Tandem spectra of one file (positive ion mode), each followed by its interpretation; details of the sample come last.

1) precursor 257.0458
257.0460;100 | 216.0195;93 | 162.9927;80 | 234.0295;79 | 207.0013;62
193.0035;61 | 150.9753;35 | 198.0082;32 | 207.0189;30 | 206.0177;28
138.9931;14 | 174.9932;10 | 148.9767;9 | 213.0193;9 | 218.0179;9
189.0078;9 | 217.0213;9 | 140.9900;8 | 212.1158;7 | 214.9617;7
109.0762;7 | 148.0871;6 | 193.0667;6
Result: No confident match or formula. Retention time: 13.9 min.

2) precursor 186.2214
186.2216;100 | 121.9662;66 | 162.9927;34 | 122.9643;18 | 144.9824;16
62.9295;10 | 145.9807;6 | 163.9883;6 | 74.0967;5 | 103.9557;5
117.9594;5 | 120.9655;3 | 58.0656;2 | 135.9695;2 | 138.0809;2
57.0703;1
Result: Ion formula probably C12H28N+. Some main peaks are unassigned, so the spectrum may be mixed. Retention time: 13.9 min.

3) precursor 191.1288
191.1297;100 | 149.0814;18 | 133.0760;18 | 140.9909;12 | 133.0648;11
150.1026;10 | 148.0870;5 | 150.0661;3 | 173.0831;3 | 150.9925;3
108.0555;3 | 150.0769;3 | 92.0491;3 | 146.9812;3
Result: Ion formula probably C10H15N4+. Confidence 0.65. Retention time: 13.9 min.
Peak assignments: 92.0491 = C6H6N+ loss of C4H9N3 | 108.0555 = C5H6N3+ loss of C5H9N | 133.0760 = C8H9N2+ loss of C2H6N2 | 148.0870 = C8H10N3+ loss of C2H5N | 149.0814 = C7H9N4+ loss of C3H6 | 150.1026 = C8H12N3+ loss of C2H3N | 191.1297 = C10H15N4+ precursor

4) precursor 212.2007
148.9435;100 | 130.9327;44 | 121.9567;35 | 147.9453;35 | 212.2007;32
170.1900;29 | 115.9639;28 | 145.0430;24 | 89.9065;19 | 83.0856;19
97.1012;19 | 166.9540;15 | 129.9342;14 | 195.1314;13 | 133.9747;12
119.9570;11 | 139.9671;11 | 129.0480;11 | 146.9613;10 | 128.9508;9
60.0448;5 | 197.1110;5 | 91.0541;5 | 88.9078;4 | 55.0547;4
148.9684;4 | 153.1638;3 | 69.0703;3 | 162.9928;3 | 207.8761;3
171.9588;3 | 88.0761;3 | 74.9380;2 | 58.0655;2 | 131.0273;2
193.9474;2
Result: Ion formula probably C13H26NO+. Some main peaks are unassigned, so the spectrum may be mixed. Retention time: 13.9 min.

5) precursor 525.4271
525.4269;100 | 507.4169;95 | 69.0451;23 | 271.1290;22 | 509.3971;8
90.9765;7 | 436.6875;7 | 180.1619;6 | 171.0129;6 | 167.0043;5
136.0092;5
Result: Mass differences fit H2O to 507.4169. Tentative formulas, best first: C30H57N2O5+ (67% of fragment height). Retention time: 13.9 min.

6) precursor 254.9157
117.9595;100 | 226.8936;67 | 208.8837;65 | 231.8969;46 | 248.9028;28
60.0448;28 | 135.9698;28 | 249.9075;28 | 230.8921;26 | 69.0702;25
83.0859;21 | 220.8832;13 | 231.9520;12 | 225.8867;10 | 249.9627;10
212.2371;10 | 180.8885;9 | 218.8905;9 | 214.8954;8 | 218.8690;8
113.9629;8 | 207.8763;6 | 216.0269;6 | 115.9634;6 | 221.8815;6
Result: Reads as inorganic or metal-containing ion. Confidence 0.80. Retention time: 13.9 min.

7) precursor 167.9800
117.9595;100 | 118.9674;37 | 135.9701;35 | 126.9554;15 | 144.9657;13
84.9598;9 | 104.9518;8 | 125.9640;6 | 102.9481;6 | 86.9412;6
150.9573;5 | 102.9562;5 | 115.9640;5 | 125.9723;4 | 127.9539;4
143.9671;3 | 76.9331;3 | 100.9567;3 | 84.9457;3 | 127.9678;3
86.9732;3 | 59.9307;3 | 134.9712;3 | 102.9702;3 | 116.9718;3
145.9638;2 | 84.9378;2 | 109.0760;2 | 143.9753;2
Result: Reads as inorganic or metal-containing ion. Confidence 0.80. Retention time: 14.0 min.

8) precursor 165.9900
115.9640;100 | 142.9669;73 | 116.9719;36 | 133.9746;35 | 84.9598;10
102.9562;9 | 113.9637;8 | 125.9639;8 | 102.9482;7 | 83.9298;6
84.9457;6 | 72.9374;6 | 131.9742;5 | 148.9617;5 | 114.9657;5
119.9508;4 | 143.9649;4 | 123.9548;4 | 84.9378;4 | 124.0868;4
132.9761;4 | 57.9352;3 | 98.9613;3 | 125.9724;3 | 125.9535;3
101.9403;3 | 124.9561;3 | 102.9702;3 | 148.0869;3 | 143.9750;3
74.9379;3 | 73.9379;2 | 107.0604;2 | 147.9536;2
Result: Reads as inorganic or metal-containing ion. Confidence 0.80. Retention time: 14.0 min.

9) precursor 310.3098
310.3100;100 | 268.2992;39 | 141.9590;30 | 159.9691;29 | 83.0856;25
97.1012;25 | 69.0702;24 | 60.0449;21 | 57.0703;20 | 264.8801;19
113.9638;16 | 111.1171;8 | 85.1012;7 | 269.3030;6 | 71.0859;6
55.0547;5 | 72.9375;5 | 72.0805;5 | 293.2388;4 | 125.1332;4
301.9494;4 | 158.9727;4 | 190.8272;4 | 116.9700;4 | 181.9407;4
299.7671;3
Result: Likely formula C20H39NO ([M+H]+, ion C20H40NO+). Confidence 0.75. Retention time: 14.0 min.
Peak assignments: 55.0547 = C4H7+ | 57.0703 = C4H9+ | 60.0449 = C2H6NO+ | 69.0702 = C5H9+ | 71.0859 = C5H11+ | 72.0805 = C4H10N+ | 83.0856 = C6H11+ | 85.1012 = C6H13+ | 97.1012 = C7H13+ | 111.1171 = C8H15+ loss of C12H25NO | 125.1332 = C9H17+ loss of C11H23NO | 268.2992 = C18H38N+ loss of C2H2O | 310.3100 = C20H40NO+ precursor
Possible structures for C20H39NO [M+H]+ (probability): N-[(Z)-octadec-9-enyl]acetamide, CCCCCCCCC=CCCCCCCCCNC(C)=O (0.22) | other (0.78)

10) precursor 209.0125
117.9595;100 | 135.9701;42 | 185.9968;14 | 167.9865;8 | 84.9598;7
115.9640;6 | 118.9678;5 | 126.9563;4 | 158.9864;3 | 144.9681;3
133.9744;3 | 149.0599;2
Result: Reads as inorganic or metal-containing ion. Confidence 0.80. Retention time: 14.1 min.

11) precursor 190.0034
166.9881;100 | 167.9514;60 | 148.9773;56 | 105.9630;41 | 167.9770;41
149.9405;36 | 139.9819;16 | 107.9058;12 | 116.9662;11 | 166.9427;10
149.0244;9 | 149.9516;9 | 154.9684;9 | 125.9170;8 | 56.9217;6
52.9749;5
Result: Reads as inorganic or metal-containing ion. Confidence 0.80. Retention time: 14.4 min.

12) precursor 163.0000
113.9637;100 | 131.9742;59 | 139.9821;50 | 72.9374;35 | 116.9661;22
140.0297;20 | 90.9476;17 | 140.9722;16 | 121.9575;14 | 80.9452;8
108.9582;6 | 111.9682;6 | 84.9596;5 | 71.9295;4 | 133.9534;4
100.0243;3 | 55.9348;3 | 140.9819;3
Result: Reads as inorganic or metal-containing ion. Confidence 0.80. Retention time: 14.4 min.

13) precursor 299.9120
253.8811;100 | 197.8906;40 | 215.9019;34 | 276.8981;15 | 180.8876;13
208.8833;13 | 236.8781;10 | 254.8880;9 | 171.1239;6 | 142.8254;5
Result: Reads as inorganic or metal-containing ion. Confidence 0.80. Retention time: 14.6 min.

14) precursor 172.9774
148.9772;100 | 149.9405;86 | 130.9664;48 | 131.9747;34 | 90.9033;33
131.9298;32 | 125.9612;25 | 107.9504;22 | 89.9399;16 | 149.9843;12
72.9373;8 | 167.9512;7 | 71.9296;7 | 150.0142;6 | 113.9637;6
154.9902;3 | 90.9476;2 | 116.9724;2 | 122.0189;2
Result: Reads as inorganic or metal-containing ion. Confidence 0.80. Retention time: 15.0 min.

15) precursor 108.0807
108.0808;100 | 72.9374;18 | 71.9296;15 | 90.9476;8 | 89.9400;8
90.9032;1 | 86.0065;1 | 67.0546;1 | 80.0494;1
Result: Ion formula probably C7H10N+. Retention time: 15.9 min.

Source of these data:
MS platform: Q Exactive
Sample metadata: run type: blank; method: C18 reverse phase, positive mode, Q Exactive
Title: ONR Primary - Rat - plasma
Repository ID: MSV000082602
